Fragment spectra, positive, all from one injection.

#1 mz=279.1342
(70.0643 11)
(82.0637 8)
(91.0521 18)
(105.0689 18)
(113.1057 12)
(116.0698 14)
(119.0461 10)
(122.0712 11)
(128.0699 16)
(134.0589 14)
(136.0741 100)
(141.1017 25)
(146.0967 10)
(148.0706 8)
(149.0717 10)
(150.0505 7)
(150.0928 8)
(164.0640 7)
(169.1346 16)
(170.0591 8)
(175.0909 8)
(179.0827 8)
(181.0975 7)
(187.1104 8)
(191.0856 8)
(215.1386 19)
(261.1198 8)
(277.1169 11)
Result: Tentative composition C14H19N2O4+. A better scan would help confirm this. RT = 45 s.
Annotated peaks: m/z 261.1198 C14H17N2O3+ loss of H2O | m/z 187.1104 C13H15O+ loss of CH4N2O3 | m/z 181.0975 C9H13N2O2+ loss of C5H6O2 | m/z 179.0827 C9H11N2O2+ | m/z 170.0591 C11H8NO+ | m/z 149.0717 C8H9N2O+ | m/z 146.0967 C10H12N+ | m/z 141.1017 C7H13N2O+ | m/z 136.0741 C8H10NO+ | m/z 134.0589 C8H8NO+ | m/z 128.0699 C6H10NO2+ | m/z 119.0461 C3H7N2O3+ | m/z 116.0698 C5H10NO2+ | m/z 113.1057 C6H13N2+ | m/z 105.0689 C8H9+ | m/z 91.0521 C7H7+ | m/z 82.0637 C5H8N+ | m/z 70.0643 C4H8N+

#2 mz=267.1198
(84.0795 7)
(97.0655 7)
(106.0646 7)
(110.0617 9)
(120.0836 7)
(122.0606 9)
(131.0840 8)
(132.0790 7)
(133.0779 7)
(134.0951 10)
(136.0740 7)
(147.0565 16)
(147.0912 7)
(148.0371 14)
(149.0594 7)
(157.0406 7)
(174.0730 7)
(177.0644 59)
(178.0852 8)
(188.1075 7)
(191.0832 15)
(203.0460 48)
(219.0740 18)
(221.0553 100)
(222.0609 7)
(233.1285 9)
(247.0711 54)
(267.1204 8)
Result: By mass alone: 84.0795 C5H10N+. No confident formula. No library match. RT = 135 s

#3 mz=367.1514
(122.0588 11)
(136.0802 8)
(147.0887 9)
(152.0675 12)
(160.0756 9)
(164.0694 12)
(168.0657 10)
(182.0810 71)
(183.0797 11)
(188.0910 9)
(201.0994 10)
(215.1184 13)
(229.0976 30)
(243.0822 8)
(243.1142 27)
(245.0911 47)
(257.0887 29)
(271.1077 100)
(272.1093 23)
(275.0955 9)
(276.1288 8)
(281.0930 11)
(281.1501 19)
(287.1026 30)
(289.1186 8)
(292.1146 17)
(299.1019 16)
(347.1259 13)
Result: Precursor loses C3H2O3 to 281.1501, C8H13NO5 to 164.0694. Tentative formulas, best first: C17H23N2O7+ (100% of fragment height). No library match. RT = 162 s

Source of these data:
Species: Ceratotherium simum simum
Acquired on: maXis
Study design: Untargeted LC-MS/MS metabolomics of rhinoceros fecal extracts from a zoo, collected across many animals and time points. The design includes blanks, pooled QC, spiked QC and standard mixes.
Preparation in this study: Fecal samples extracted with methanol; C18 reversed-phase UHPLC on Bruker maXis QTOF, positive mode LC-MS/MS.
Material: feces
Extract: methanol
Method: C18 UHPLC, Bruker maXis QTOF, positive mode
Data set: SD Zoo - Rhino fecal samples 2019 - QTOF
Tags: rhino, transition, fecal metabolome
